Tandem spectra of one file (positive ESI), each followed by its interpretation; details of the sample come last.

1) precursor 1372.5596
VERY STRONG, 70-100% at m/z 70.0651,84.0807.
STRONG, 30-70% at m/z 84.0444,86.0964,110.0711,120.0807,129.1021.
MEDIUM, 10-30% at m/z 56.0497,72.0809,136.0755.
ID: By mass alone: 120.0807 C8H10N+, 110.0711 C5H8N3+, 86.0964 C5H12N+, 84.0807 C5H10N+, 70.0651 C4H8N+. RT = 377 s

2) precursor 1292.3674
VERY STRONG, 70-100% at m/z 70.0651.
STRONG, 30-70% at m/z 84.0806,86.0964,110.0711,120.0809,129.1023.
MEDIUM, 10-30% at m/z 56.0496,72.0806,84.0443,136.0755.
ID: By mass alone: 120.0809 C8H10N+, 110.0711 C5H8N3+, 86.0964 C5H12N+, 84.0806 C5H10N+, 70.0651 C4H8N+. RT = 370 s

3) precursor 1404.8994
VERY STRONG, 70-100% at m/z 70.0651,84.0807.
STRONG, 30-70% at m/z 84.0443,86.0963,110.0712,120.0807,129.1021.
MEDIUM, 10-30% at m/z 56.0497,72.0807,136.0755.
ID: By mass alone: 120.0807 C8H10N+, 110.0712 C5H8N3+, 86.0963 C5H12N+, 84.0807 C5H10N+, 70.0651 C4H8N+. RT = 378 s

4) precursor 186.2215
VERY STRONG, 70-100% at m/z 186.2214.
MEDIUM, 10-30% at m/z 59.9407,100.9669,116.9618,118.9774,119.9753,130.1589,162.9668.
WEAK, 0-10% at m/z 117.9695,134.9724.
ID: Precursor loses C4H8 to 130.1589. The ion is C12H28N+. RT = 382 s

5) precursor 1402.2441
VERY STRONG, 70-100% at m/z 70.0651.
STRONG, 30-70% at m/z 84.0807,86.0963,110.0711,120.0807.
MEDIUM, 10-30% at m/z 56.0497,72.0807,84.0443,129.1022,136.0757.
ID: By mass alone: 120.0807 C8H10N+, 110.0711 C5H8N3+, 86.0963 C5H12N+, 84.0807 C5H10N+, 70.0651 C4H8N+. RT = 384 s

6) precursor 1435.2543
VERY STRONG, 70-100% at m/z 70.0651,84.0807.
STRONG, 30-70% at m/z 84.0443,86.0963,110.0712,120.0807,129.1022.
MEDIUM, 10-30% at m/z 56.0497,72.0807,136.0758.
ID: By mass alone: 120.0807 C8H10N+, 110.0712 C5H8N3+, 86.0963 C5H12N+, 84.0807 C5H10N+, 70.0651 C4H8N+. RT = 385 s

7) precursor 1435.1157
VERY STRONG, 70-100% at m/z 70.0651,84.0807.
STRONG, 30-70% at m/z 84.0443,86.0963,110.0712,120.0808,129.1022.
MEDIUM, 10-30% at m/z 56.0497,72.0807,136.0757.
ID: By mass alone: 120.0808 C8H10N+, 110.0712 C5H8N3+, 86.0963 C5H12N+, 84.0807 C5H10N+, 70.0651 C4H8N+. RT = 378 s

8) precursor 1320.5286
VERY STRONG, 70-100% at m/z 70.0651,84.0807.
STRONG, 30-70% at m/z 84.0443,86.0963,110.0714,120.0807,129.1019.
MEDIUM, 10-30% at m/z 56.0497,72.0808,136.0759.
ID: By mass alone: 120.0807 C8H10N+, 110.0714 C5H8N3+, 86.0963 C5H12N+, 84.0807 C5H10N+, 70.0651 C4H8N+. RT = 374 s

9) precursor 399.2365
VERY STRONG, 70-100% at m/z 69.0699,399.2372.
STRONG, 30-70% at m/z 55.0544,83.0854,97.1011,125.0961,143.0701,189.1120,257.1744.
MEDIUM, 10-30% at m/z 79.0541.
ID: Ion formula probably C21H35O7+. This ion alone may not settle the call. Estimated probability 0.88. RT = 380 s

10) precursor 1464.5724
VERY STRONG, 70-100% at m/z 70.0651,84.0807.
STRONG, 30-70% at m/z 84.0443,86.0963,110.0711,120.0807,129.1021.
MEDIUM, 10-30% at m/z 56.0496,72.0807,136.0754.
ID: By mass alone: 120.0807 C8H10N+, 110.0711 C5H8N3+, 86.0963 C5H12N+, 84.0807 C5H10N+, 70.0651 C4H8N+. RT = 385 s

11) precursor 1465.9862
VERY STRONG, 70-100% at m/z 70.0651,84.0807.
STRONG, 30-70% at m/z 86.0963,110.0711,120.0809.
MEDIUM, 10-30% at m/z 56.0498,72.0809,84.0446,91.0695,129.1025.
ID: By mass alone: 120.0809 C8H10N+, 110.0711 C5H8N3+, 86.0963 C5H12N+, 84.0807 C5H10N+, 70.0651 C4H8N+. RT = 381 s

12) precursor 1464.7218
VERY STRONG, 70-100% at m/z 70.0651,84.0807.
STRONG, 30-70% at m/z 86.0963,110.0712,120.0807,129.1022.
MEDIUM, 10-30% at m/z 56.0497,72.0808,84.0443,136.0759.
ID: By mass alone: 120.0807 C8H10N+, 110.0712 C5H8N3+, 86.0963 C5H12N+, 84.0807 C5H10N+, 70.0651 C4H8N+. RT = 376 s

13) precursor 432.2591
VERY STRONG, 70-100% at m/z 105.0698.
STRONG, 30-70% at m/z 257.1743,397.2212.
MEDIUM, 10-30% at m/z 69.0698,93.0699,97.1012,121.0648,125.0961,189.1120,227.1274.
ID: Precursor loses H2O + NH3 to 397.2212. Ion formula probably C21H38NO8+. This spectrum alone may not be enough to confirm it. Estimated probability 0.55. RT = 374 s

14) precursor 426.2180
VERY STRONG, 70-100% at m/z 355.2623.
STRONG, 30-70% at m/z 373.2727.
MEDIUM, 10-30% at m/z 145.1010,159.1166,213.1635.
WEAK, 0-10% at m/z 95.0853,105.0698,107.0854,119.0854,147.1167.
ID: By mass alone: 159.1166 C12H15+, 145.1010 C11H13+, 119.0854 C9H11+, 107.0854 C8H11+, 105.0698 C8H9+. RT = 370 s

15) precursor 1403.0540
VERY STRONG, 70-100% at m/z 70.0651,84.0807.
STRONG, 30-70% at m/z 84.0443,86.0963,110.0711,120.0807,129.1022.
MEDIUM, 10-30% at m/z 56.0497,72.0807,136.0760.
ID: By mass alone: 120.0807 C8H10N+, 110.0711 C5H8N3+, 86.0963 C5H12N+, 84.0807 C5H10N+, 70.0651 C4H8N+. RT = 387 s

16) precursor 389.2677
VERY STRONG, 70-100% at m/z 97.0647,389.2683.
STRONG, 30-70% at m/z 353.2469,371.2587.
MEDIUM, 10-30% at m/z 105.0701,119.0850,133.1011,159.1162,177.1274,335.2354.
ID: Precursor loses 2 H2O to 353.2469, 3 H2O to 335.2354. [M+H]+ of C24H36O4; a weak lead is 12beta-Hydroxy-3-oxochol-4-en-24-oic Acid, CC(CCC(=O)O)C1CCC2C3CCC4=CC(=O)CCC4(C)C3CC(O)C12C or something close to it. Class: Steroids and steroid derivatives. Estimated probability 0.51. RT = 380 s.
Chance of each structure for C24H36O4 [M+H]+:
12beta-Hydroxy-3-oxochol-4-en-24-oic Acid, CC(CCC(=O)O)C1CCC2C3CCC4=CC(=O)CCC4(C)C3CC(O)C12C (34%)
7alpha-hydroxy-3-oxochol-4-en-24-oate, CC(CCC(=O)O)C1CCC2C3C(O)CC4=CC(=O)CCC4(C)C3CCC12C (9%)
CC(CCC(=O)O)C1CCC2C3CCC4=CC(=O)CCC4(C)C3(O)CCC12C (6%)
6beta-Hydroxy-3-oxochol-4-en-24-oic Acid, CC(CCC(=O)O)C1CCC2C3CC(O)C4=CC(=O)CCC4(C)C3CCC12C (6%)
not listed (45%)

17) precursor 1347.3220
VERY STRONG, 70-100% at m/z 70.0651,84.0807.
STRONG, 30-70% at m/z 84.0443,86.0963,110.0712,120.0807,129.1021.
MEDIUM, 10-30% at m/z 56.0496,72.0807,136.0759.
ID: By mass alone: 120.0807 C8H10N+, 110.0712 C5H8N3+, 86.0963 C5H12N+, 84.0807 C5H10N+, 70.0651 C4H8N+. RT = 374 s

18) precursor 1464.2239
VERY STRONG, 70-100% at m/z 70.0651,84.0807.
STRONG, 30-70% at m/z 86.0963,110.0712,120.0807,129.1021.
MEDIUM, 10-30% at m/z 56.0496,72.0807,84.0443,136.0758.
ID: By mass alone: 120.0807 C8H10N+, 110.0712 C5H8N3+, 86.0963 C5H12N+, 84.0807 C5H10N+, 70.0651 C4H8N+. RT = 379 s

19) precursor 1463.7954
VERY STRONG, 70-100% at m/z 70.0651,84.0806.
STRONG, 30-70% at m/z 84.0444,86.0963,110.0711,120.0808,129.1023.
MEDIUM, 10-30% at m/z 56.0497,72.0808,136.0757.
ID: By mass alone: 120.0808 C8H10N+, 110.0711 C5H8N3+, 86.0963 C5H12N+, 84.0806 C5H10N+, 70.0651 C4H8N+. RT = 382 s

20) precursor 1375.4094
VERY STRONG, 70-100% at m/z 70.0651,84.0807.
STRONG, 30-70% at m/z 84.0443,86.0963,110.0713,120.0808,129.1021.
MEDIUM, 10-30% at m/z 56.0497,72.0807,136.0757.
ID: By mass alone: 120.0808 C8H10N+, 110.0713 C5H8N3+, 86.0963 C5H12N+, 84.0807 C5H10N+, 70.0651 C4H8N+. RT = 380 s

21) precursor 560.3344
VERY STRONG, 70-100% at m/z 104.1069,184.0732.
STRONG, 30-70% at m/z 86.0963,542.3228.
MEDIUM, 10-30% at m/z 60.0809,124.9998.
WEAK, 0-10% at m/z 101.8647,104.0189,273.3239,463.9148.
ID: Precursor loses H2O to 542.3228. Likely formula C28H50NO8P ([M+H]+, ion C28H51NO8P+). Class: Glycerophospholipids. Estimated probability 0.98. RT = 387 s

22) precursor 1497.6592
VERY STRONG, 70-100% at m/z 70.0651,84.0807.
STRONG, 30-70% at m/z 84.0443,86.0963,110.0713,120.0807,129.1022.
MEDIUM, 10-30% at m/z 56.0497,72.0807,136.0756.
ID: By mass alone: 120.0807 C8H10N+, 110.0713 C5H8N3+, 86.0963 C5H12N+, 84.0807 C5H10N+, 70.0651 C4H8N+. RT = 382 s

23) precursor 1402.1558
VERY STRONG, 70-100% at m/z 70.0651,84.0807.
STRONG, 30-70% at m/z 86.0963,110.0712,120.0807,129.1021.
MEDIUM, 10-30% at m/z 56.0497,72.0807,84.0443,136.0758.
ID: By mass alone: 120.0807 C8H10N+, 110.0712 C5H8N3+, 86.0963 C5H12N+, 84.0807 C5H10N+, 70.0651 C4H8N+. RT = 378 s

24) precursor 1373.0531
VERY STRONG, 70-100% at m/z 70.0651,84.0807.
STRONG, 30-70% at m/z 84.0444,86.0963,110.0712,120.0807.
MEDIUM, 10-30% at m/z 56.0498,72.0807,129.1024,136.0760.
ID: By mass alone: 120.0807 C8H10N+, 110.0712 C5H8N3+, 86.0963 C5H12N+, 84.0807 C5H10N+, 70.0651 C4H8N+. RT = 371 s

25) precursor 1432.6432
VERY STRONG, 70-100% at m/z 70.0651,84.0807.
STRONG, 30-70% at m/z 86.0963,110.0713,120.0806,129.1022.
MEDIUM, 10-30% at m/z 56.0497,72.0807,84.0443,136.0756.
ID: By mass alone: 120.0806 C8H10N+, 110.0713 C5H8N3+, 86.0963 C5H12N+, 84.0807 C5H10N+, 70.0651 C4H8N+. RT = 384 s

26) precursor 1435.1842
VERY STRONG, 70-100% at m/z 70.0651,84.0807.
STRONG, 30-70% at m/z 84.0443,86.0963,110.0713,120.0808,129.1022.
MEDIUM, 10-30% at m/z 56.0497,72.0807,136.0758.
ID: By mass alone: 120.0808 C8H10N+, 110.0713 C5H8N3+, 86.0963 C5H12N+, 84.0807 C5H10N+, 70.0651 C4H8N+. RT = 379 s

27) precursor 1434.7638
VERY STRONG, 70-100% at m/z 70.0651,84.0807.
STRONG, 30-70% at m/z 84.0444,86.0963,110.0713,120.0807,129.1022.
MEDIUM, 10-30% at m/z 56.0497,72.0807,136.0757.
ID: By mass alone: 120.0807 C8H10N+, 110.0713 C5H8N3+, 86.0963 C5H12N+, 84.0807 C5H10N+, 70.0651 C4H8N+. RT = 370 s

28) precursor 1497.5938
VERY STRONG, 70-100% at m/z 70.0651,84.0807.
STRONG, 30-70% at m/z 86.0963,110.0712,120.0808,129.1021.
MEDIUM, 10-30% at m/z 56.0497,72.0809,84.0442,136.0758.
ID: By mass alone: 120.0808 C8H10N+, 110.0712 C5H8N3+, 86.0963 C5H12N+, 84.0807 C5H10N+, 70.0651 C4H8N+. RT = 384 s

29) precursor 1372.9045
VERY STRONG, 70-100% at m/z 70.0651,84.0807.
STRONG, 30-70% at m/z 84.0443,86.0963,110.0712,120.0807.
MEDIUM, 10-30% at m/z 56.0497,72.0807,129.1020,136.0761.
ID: By mass alone: 120.0807 C8H10N+, 110.0712 C5H8N3+, 86.0963 C5H12N+, 84.0807 C5H10N+, 70.0651 C4H8N+. RT = 381 s

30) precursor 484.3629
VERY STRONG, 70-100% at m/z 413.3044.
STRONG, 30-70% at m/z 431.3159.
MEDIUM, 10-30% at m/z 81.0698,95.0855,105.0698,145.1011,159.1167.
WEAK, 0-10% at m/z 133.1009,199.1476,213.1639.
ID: Likely formula C27H46O6 ([M+NH4]+, ion C27H50NO6+). Class: Steroids and steroid derivatives. Estimated probability 0.94. RT = 377 s.
Chance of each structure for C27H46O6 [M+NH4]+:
CC(CCC(O)C(C)C(=O)O)C1CCC2C3C(O)CC4CC(O)CCC4(C)C3CC(O)C12C (16%)
CC(CCCC(CO)C(=O)O)C1CCC2C3C(O)CC4CC(O)CCC4(C)C3CC(O)C12C (15%)
CC(CC(O)CC(C)C1CCC2C3C(O)CC4CC(O)CCC4(C)C3CC(O)C12C)C(=O)O (9%)
CC(CCCC(C)C1CCC2C3C(O)C(O)C4CC(O)CCC4(C)C3CC(O)C12C)C(=O)O (4%)
CC(CCC(O)C(C)C1CCC2C3C(O)CC4CC(O)CCC4(C)C3CC(O)C12C)C(=O)O (3%)
not listed (53%)

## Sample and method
Species: Mus musculus
MS platform: Q Exactive
Study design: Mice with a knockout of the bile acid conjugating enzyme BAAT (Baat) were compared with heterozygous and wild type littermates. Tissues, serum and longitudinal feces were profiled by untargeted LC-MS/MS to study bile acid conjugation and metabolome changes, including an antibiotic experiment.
This injection: extract: 70% methanol; material: blood serum; genotype: Baat knockout
Title: BAAT knockout mouse metabolome
Tags: Mouse, bile acid, BAAT
MassIVE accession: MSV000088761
